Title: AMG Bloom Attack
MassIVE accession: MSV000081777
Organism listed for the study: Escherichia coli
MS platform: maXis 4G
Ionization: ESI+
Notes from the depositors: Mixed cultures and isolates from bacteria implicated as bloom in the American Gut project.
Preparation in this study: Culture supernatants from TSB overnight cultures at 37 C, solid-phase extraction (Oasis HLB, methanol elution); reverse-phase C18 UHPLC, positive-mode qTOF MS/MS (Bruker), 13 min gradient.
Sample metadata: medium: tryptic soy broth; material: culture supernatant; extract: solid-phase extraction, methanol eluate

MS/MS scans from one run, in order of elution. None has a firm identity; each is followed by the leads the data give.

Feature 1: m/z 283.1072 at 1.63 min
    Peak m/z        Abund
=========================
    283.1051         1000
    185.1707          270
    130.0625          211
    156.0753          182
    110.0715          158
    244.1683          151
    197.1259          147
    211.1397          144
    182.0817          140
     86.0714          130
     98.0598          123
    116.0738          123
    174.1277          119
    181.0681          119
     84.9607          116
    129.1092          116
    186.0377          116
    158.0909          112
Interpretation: Best ion formula, uncertain: C14H16N2NaO3+. Another ion of the same compound would help confirm this.

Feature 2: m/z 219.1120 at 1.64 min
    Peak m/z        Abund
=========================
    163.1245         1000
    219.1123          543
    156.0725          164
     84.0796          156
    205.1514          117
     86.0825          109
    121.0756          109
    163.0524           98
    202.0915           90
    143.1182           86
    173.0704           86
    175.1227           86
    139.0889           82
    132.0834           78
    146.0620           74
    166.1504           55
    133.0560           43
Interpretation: Best ion formula, uncertain: C12H15N2O2+. This scan alone may not settle the call.

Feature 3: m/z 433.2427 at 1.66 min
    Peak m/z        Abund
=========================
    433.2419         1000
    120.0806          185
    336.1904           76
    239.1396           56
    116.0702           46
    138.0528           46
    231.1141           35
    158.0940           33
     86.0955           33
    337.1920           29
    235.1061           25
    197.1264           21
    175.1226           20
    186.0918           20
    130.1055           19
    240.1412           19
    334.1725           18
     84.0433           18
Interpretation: Likely formula C20H34N4O5 ([M+Na]+, ion C20H34N4NaO5+). Another ion of the same compound would help confirm this.
Assigned peaks: 86.0955 = C5H12N+; 116.0702 = C5H10NO2+; 120.0806 = C8H10N+; 138.0528 = C5H9NNaO2+; 158.0940 = C9H13NNa+; 175.1226 = C11H15N2+; 186.0918 = C12H12NO+; 433.2419 = C20H34N4NaO5+ (precursor)

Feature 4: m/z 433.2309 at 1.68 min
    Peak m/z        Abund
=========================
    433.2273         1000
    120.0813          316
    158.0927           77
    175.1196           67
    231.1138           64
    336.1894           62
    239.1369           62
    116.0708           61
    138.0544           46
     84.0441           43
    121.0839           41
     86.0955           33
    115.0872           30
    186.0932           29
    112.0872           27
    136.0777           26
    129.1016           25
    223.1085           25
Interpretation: Fragments with one fitting formula: 116.0708 C5H10NO2+, 115.0872 C5H11N2O+, 86.0955 C5H12N+.

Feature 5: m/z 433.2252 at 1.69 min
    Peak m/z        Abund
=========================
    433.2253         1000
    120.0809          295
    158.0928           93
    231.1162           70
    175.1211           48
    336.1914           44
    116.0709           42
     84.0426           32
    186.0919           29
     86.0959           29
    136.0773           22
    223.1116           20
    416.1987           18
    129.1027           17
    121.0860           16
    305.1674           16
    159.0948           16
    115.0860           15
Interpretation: Fragments with one fitting formula: 120.0809 C8H10N+, 116.0709 C5H10NO2+, 115.0860 C5H11N2O+, 86.0959 C5H12N+. Formula candidates: C22H33N4O3S+ 0.17.

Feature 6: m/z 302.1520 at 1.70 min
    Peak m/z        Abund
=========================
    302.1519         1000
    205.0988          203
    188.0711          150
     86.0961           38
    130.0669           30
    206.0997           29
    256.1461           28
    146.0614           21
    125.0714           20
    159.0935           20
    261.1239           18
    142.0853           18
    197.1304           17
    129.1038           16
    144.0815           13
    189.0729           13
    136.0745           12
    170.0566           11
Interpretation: Tentatively prolyltryptophan, O=C(O)C(Cc1c[nH]c2ccccc12)NC(=O)C1CCCN1 or a related isomer (C16H19N3O3, [M+H]+). Likely class: Carboxylic acids and derivatives.
Structure candidates for C16H19N3O3 [M+H]+, most likely first: prolyltryptophan, O=C(O)C(Cc1c[nH]c2ccccc12)NC(=O)C1CCCN1: 66%; something else: 34%
Assigned peaks: 86.0961 = C5H12N+; 125.0714 = C6H9N2O+; 136.0745 = C8H10NO+; 142.0853 = C7H12NO2+; 144.0815 = C10H10N+; 170.0566 = C6H8N3O3+; 188.0711 = C11H10NO2+; 197.1304 = C15H17+; 205.0988 = C11H13N2O2+ (C5H7NO lost); 256.1461 = C15H18N3O+ (CH2O2 lost); 261.1239 = C14H17N2O3+ (C2H3N lost); 302.1519 = C16H20N3O3+ (precursor)

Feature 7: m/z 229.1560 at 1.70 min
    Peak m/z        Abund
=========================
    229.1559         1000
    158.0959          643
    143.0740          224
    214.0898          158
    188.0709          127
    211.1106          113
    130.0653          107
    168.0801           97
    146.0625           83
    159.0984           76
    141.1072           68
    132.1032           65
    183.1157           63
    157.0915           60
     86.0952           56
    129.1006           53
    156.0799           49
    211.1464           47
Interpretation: Best ion formula, uncertain: C11H21N2O3+. This scan alone may not settle the call.
Assigned peaks: 86.0952 = C5H12N+; 129.1006 = C6H13N2O+; 130.0653 = C9H8N+ (C2H13NO3 lost); 132.1032 = C6H14NO2+ (C5H7NO lost); 158.0959 = C11H12N+ (H9NO3 lost); 229.1559 = C11H21N2O3+ (precursor)

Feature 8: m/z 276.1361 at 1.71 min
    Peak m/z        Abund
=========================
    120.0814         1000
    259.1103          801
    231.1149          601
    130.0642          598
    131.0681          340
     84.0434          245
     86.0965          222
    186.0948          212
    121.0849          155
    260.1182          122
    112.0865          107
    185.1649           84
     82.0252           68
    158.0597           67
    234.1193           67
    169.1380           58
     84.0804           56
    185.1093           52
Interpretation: [M+H]+ of C14H17N3O3; probably Cyclo(S-Phe-S-Gln), NC(=O)CCC1NC(=O)C(Cc2ccccc2)NC1=O or a near isomer. Likely class: Carboxylic acids and derivatives.
Structure candidates for C14H17N3O3 [M+H]+, most likely first: Cyclo(S-Phe-S-Gln), NC(=O)CCC1NC(=O)C(Cc2ccccc2)NC1=O: 71%; something else: 29%
Assigned peaks: 84.0434 = C4H6NO+; 84.0804 = C5H10N+; 86.0965 = C5H12N+; 112.0865 = C5H10N3+; 120.0814 = C8H10N+; 130.0642 = C9H8N+; 158.0597 = C10H8NO+

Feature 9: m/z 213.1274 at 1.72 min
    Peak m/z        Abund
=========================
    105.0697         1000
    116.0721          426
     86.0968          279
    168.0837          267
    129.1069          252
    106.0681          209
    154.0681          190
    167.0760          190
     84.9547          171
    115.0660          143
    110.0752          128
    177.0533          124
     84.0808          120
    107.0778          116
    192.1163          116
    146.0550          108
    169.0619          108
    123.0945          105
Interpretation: No annotation.

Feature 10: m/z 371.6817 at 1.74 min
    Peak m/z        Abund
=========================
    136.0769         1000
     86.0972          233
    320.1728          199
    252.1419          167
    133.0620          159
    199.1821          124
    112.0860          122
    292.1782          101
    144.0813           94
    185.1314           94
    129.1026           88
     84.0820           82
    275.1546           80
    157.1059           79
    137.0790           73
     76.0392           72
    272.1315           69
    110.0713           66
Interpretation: Fragments with one fitting formula: 86.0972 C5H12N+, 84.0820 C5H10N+, 76.0392 C2H6NO2+.

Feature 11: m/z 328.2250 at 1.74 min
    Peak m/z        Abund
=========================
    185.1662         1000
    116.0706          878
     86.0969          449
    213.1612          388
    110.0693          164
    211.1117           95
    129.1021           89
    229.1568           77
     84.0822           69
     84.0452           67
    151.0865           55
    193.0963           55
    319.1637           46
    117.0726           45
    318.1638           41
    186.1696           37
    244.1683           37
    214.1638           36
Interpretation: Tentatively Ile-Val-Pro, CCC(C)C(N)C(=O)NC(C(=O)N1CCCC1C(=O)O)C(C)C or a related isomer (C16H29N3O4, [M+H]+). Likely class: Carboxylic acids and derivatives.
Structure candidates for C16H29N3O4 [M+H]+, most likely first: Val-Leu-Pro, CC(C)CC(NC(=O)C(N)C(C)C)C(=O)N1CCCC1C(=O)O: 29%; Val-Ile-Pro, CCC(C)C(NC(=O)C(N)C(C)C)C(=O)N1CCCC1C(=O)O: 14%; Ile-Val-Pro, CCC(C)C(N)C(=O)NC(C(=O)N1CCCC1C(=O)O)C(C)C: 6%; Leu-Val-Pro, CC(C)CC(N)C(=O)NC(C(=O)N1CCCC1C(=O)O)C(C)C: 5%; something else: 46%
Assigned peaks: 84.0452 = C4H6NO+; 84.0822 = C5H10N+; 86.0969 = C5H12N+; 116.0706 = C5H10NO2+; 129.1021 = C6H13N2O+; 151.0865 = C8H11N2O+; 185.1662 = C10H21N2O+; 213.1612 = C11H21N2O2+

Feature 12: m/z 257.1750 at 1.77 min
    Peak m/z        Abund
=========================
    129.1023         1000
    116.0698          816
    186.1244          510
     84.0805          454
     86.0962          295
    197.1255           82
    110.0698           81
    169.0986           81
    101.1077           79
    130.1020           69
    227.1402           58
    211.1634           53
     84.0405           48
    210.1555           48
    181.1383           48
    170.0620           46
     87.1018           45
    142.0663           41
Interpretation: Fragments with one fitting formula: 101.1077 C5H13N2+, 86.0962 C5H12N+, 84.0805 C5H10N+.

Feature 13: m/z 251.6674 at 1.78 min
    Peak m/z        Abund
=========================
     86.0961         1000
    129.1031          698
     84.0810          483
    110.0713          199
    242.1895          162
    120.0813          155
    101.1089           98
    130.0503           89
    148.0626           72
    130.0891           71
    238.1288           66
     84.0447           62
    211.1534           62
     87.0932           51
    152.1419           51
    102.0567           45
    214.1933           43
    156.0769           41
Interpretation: No confident match or formula.

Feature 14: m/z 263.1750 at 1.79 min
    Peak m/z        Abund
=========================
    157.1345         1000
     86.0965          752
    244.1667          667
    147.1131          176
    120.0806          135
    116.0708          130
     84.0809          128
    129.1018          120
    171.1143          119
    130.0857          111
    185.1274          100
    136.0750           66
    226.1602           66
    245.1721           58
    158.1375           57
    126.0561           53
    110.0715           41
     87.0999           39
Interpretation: Best ion formula, uncertain: C15H23N2O2+. This scan alone may not settle the call.
Assigned peaks: 84.0809 = C5H10N+; 86.0965 = C5H12N+; 116.0708 = C5H10NO2+; 120.0806 = C8H10N+; 126.0561 = C6H8NO2+; 129.1018 = C6H13N2O+; 130.0857 = C6H12NO2+; 136.0750 = C8H10NO+; 147.1131 = C6H15N2O2+; 157.1345 = C8H17N2O+; 185.1274 = C9H17N2O2+ (C6H6 lost)

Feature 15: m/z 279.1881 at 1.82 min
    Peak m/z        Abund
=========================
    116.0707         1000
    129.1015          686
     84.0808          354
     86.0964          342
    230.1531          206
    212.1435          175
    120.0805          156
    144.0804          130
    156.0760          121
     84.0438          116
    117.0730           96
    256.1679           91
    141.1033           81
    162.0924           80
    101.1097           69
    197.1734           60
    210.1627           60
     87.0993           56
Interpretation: Fragments with one fitting formula: 86.0964 C5H12N+, 84.0808 C5H10N+.

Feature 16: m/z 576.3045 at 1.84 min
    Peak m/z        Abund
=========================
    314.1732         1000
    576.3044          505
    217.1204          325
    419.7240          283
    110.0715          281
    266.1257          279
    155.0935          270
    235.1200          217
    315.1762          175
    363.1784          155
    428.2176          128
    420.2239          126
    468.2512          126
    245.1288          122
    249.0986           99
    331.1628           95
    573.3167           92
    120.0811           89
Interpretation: Fragments with one fitting formula: 120.0811 C8H10N+.

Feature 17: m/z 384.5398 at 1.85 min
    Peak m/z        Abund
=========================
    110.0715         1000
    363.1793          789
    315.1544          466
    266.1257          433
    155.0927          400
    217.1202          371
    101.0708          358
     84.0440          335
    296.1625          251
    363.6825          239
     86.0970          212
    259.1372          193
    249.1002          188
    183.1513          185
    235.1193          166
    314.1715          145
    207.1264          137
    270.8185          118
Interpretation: Fragments with one fitting formula: 101.0708 C4H9N2O+, 86.0970 C5H12N+.

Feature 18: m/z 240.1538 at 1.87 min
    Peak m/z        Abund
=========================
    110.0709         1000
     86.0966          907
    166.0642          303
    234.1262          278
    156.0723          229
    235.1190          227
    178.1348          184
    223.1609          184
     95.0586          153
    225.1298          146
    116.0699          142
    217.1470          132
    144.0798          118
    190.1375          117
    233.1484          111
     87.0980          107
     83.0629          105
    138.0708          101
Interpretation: Fragments with one fitting formula: 116.0699 C5H10NO2+, 86.0966 C5H12N+.

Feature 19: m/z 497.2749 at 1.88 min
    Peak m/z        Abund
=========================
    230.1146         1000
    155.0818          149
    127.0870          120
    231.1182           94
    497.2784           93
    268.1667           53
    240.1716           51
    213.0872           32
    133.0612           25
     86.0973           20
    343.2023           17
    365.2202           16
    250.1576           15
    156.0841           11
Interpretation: Tentatively CCC(C)C(NC(=O)C1CCCN1C(=O)CN)C(=O)N1CCCC1C(=O)NC(CC(N)=O)C(=O)O or a related isomer (C22H36N6O7, [M+H]+). Likely class: Polypeptides.
Structure candidates for C22H36N6O7 [M+H]+, most likely first: CCC(C)C(NC(=O)C1CCCN1C(=O)CN)C(=O)N1CCCC1C(=O)NC(CC(N)=O)C(=O)O: 30%; CC(C)CC(NC(=O)C1CCCN1C(=O)CN)C(=O)N1CCCC1C(=O)NC(CC(N)=O)C(=O)O (in silico): 10%; something else: 60%
Assigned peaks: 127.0870 = C6H11N2O+; 155.0818 = C7H11N2O2+

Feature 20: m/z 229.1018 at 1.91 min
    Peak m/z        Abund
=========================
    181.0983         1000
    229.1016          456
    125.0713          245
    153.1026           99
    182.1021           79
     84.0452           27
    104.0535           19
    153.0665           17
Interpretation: Tentatively cyclo(methionylpropyl), CSCCC1NC(=O)C2CCCN2C1=O or a related isomer (C10H16N2O2S, [M+H]+).
Structure candidates for C10H16N2O2S [M+H]+, most likely first: cyclo(methionylpropyl), CSCCC1NC(=O)C2CCCN2C1=O: 60%; something else: 40%
Assigned peaks: 125.0713 = C6H9N2O+; 153.1026 = C8H13N2O+ (C2H4OS lost); 181.0983 = C9H13N2O2+ (CH4S lost); 229.1016 = C10H17N2O2S+ (precursor)

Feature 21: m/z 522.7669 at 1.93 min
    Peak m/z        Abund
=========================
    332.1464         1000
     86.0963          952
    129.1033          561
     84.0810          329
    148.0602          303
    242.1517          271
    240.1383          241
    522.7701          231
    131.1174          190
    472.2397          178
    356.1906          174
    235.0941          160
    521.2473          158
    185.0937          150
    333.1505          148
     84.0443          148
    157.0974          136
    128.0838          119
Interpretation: Fragments with one fitting formula: 129.1033 C6H13N2O+, 86.0963 C5H12N+, 84.0810 C5H10N+, 84.0443 C4H6NO+.

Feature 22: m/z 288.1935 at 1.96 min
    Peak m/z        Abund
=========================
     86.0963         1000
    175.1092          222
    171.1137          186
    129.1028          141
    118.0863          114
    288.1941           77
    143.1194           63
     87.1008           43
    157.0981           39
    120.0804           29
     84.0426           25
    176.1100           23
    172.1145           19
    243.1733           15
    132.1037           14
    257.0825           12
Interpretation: Tentatively Ile-Gly-Val, CCC(C)C(N)C(=O)NCC(=O)NC(C(=O)O)C(C)C or a related isomer (C13H25N3O4, [M+H]+). Likely class: Polypeptides.
Structure candidates for C13H25N3O4 [M+H]+, most likely first: Ile-Gly-Val, CCC(C)C(N)C(=O)NCC(=O)NC(C(=O)O)C(C)C: 56%; Leu-Gly-Val, CC(C)CC(N)C(=O)NCC(=O)NC(C(=O)O)C(C)C: 6%; something else: 38%
Assigned peaks: 86.0963 = C5H12N+; 118.0863 = C5H12NO2+; 129.1028 = C6H13N2O+; 171.1137 = C8H15N2O2+; 288.1941 = C13H26N3O4+ (precursor)

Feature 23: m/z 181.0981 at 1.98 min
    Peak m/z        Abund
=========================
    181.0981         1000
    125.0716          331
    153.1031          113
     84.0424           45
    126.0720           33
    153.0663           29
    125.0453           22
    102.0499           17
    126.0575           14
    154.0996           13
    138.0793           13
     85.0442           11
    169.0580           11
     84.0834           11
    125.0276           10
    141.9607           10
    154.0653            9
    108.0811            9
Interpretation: Best ion formula, uncertain: C9H13N2O2+. This scan alone may not settle the call.
Assigned peaks: 125.0716 = C6H9N2O+ (C3H4O lost); 153.0663 = C7H9N2O2+ (C2H4 lost); 153.1031 = C8H13N2O+ (CO lost); 181.0981 = C9H13N2O2+ (precursor)

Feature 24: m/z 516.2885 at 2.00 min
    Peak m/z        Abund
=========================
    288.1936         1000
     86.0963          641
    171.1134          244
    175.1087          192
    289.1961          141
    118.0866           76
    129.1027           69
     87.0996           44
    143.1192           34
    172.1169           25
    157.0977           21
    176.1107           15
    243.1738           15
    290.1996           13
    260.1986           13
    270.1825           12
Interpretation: Fragments with one fitting formula: 118.0866 C5H12NO2+, 86.0963 C5H12N+.

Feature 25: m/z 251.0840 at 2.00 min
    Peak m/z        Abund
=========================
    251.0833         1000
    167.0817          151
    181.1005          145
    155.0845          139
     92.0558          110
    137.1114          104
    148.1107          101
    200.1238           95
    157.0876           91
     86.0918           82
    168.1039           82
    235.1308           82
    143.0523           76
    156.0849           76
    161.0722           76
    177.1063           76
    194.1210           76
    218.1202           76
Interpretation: Composition C10H16N2NaO2S+; not identified further. Another ion of the same compound would help confirm this.
